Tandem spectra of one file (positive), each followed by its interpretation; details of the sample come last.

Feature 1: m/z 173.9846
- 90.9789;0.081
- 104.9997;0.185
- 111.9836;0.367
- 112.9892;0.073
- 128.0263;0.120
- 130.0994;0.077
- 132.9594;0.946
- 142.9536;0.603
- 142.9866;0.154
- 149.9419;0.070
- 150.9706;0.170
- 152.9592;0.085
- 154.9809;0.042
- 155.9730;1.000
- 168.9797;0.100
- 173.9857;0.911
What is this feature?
Reads as inorganic or metal-containing ion. Estimated probability 0.80. Elutes at 0.3 min.

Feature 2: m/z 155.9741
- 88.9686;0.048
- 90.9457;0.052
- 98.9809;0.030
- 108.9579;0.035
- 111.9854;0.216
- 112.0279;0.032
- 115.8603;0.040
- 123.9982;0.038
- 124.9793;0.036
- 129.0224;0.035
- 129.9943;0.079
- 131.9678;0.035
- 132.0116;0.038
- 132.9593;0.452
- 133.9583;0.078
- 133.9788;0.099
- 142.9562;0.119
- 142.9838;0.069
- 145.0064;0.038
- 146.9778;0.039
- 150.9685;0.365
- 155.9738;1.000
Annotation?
Reads as inorganic or metal-containing ion. Estimated probability 0.80. Elutes at 0.3 min.

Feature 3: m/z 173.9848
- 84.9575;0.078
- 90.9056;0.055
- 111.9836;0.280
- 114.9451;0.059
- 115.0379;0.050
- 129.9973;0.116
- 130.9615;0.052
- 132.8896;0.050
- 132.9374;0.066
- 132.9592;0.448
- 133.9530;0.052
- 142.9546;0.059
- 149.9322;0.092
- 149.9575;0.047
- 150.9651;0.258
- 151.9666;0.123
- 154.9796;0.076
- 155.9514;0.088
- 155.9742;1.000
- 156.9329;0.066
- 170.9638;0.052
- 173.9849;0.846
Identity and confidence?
Reads as inorganic or metal-containing ion. Estimated probability 0.80. Elutes at 0.3 min.

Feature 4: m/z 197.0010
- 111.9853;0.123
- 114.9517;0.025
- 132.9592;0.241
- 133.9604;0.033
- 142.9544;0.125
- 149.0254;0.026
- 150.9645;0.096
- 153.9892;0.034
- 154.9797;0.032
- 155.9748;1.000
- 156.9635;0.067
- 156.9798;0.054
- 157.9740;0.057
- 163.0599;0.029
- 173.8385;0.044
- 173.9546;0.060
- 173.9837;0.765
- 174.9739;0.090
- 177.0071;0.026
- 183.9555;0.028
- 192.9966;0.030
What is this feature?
Reads as inorganic or metal-containing ion. Estimated probability 0.80. Elutes at 0.3 min.

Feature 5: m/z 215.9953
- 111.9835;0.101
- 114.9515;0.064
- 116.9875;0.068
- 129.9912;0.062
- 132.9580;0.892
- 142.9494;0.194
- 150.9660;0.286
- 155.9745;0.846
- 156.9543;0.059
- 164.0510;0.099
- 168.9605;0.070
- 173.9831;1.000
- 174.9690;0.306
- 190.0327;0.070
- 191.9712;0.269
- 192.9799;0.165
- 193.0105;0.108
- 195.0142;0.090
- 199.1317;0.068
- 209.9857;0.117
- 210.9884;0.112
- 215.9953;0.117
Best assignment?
Reads as inorganic or metal-containing ion. Estimated probability 0.80. Elutes at 0.3 min.

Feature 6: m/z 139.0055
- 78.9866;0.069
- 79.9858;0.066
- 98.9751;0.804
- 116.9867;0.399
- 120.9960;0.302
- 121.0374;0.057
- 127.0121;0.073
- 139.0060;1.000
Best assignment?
Tentative composition C3H7O4S+. Estimated probability 0.64. Elutes at 0.3 min.
Annotated peaks: 139.0060 C3H7O4S+ precursor | 120.9960 C3H5O3S+ loss of H2O | 98.9751 H3O4S+ loss of C3H4

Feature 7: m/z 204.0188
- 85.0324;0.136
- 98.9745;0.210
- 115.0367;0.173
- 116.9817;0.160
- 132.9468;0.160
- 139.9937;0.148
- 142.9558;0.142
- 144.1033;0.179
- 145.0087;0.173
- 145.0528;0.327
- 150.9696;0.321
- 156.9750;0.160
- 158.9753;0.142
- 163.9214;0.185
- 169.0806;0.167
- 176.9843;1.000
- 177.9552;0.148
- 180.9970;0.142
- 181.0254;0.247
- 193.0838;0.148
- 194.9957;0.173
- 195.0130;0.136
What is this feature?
Tentative composition C5H12KNO3P+. Another ion of the same compound would help confirm this. Some main peaks are unassigned, so the spectrum may be mixed. Elutes at 0.3 min.

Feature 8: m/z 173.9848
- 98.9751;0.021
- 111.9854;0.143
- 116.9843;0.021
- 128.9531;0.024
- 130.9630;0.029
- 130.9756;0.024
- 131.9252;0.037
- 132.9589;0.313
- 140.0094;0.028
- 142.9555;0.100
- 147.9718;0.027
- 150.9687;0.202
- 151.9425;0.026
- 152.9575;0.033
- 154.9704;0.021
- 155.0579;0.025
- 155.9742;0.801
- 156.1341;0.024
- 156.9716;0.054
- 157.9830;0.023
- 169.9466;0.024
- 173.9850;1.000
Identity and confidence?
Reads as inorganic or metal-containing ion. Estimated probability 0.80. Elutes at 0.3 min.

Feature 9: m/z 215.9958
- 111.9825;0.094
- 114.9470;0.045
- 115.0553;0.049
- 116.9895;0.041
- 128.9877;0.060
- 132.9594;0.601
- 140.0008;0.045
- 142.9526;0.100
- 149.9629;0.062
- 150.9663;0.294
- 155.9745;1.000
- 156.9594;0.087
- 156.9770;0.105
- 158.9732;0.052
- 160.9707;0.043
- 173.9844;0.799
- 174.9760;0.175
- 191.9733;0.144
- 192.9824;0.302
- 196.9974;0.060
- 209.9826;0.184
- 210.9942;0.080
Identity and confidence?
Reads as inorganic or metal-containing ion. Estimated probability 0.80. Elutes at 0.3 min.

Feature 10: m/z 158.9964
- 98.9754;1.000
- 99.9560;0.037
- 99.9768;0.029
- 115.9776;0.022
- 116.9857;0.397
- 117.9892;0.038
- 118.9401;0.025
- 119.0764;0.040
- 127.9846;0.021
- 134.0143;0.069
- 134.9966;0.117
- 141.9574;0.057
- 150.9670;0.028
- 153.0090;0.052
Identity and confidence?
Reads as inorganic or metal-containing ion. Estimated probability 0.80. Elutes at 0.3 min.

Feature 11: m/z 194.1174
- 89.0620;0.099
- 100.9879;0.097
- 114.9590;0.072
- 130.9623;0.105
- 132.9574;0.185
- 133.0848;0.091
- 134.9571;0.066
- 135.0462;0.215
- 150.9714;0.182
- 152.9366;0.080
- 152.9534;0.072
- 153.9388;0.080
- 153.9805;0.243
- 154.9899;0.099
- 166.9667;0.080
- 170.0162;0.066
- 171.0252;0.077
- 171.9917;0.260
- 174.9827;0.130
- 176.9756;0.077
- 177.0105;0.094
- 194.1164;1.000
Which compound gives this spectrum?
Tentative composition C11H16NO2+. Elutes at 0.3 min.

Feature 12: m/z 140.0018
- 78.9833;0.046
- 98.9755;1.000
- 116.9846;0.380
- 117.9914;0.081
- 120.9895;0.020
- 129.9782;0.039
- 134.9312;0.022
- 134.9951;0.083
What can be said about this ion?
Reads as inorganic or metal-containing ion. Estimated probability 0.80. Elutes at 0.3 min.

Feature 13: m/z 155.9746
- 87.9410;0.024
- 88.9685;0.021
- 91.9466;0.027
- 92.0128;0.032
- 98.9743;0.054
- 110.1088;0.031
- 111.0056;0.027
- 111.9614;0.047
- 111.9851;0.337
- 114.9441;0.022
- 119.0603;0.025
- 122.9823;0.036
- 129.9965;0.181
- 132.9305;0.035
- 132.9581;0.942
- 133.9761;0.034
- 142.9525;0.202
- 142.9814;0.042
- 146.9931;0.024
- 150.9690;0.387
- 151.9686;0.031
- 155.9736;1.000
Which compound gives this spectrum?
Reads as inorganic or metal-containing ion. Estimated probability 0.80. Elutes at 0.4 min.

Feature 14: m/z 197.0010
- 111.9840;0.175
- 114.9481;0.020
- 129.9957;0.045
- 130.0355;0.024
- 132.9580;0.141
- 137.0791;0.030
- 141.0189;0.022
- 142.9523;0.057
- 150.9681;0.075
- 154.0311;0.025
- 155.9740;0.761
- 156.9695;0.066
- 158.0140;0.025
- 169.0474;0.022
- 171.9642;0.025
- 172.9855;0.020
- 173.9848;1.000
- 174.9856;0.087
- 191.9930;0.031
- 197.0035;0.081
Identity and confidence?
Reads as inorganic or metal-containing ion. Estimated probability 0.80. Elutes at 0.4 min.

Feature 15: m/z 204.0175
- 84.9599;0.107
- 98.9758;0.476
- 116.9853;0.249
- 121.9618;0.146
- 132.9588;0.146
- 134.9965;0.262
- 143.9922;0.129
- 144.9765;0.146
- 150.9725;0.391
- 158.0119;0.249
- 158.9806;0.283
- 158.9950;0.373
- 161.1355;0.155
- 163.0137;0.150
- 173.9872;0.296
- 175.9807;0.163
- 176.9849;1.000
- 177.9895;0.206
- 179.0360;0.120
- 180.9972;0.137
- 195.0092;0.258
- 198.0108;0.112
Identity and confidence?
Mass differences fit CH3NO to 158.9950, CH2O2 to 158.0119. Elutes at 0.4 min.

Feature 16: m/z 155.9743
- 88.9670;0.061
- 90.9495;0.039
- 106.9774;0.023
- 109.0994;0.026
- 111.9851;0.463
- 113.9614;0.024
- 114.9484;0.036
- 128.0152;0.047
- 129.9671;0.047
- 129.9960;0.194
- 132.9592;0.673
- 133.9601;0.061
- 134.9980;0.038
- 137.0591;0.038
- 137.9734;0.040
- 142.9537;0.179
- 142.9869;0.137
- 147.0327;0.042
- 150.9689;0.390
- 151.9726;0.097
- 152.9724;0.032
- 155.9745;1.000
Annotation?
Reads as inorganic or metal-containing ion. Estimated probability 0.80. Elutes at 0.4 min.

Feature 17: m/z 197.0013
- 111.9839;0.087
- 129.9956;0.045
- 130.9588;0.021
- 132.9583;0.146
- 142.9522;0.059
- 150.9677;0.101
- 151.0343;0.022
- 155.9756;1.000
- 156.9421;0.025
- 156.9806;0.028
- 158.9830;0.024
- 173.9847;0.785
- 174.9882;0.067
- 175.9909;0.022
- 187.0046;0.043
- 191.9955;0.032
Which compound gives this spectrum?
Reads as inorganic or metal-containing ion. Estimated probability 0.80. Elutes at 0.4 min.

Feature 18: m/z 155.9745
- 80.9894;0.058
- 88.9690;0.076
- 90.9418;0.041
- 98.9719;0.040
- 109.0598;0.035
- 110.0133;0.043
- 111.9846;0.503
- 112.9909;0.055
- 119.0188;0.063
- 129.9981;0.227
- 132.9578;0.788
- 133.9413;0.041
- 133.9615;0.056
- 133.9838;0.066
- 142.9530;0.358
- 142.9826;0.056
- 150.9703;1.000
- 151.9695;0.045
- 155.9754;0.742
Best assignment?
Reads as inorganic or metal-containing ion. Estimated probability 0.80. Elutes at 0.4 min.

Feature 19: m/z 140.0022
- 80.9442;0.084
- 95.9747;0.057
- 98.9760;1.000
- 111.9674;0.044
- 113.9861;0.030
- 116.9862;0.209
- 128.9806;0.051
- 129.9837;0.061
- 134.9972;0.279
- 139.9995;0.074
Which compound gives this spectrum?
Reads as inorganic or metal-containing ion. Estimated probability 0.80. Elutes at 0.4 min.

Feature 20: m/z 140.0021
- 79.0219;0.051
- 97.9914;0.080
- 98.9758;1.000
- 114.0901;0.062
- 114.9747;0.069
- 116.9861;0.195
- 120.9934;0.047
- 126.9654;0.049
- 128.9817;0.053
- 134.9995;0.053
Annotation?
Reads as inorganic or metal-containing ion. Estimated probability 0.80. Elutes at 0.4 min.

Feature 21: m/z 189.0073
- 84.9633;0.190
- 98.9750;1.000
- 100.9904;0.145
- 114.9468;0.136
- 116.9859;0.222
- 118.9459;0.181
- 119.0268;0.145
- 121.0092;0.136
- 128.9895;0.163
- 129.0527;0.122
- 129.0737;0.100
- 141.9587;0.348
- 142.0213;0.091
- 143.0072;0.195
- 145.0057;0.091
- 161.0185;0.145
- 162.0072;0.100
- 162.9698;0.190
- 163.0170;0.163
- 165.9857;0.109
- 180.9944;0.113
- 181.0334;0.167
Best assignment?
Tentative composition C6H6ClN2O3+. A better scan would help confirm this. Some main peaks are unassigned, so the spectrum may be mixed. Elutes at 0.4 min.

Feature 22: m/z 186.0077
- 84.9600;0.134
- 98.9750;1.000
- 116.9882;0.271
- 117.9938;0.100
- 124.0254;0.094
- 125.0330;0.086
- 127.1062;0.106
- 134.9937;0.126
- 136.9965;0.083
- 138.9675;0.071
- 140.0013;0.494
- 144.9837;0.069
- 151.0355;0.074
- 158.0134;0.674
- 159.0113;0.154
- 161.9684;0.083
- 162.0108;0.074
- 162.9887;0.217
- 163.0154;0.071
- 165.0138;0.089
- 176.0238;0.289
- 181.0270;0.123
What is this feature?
Reads as calcium adduct ion (CaC6H7N2ONa+). Estimated probability 0.91. Elutes at 0.4 min.

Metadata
Acquired on: maXis
Run type: blank
Title: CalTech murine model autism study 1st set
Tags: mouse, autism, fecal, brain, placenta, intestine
